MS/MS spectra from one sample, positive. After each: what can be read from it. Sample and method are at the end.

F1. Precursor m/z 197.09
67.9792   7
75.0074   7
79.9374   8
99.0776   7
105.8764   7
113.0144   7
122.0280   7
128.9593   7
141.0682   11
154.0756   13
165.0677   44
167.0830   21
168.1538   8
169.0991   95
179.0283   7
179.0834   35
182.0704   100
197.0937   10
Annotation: By mass alone: 75.0074 C2H3O3+.

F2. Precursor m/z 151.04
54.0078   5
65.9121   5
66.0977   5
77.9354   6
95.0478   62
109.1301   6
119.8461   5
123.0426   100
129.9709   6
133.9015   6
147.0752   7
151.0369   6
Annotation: Not annotated.

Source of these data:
Acquired on: LTQ Orbitrap
Material: polyphenol standard compound
Run type: standard
Extract: 75% methanol with 0.1% formic acid
Data set: MSn study of polyphenol standards
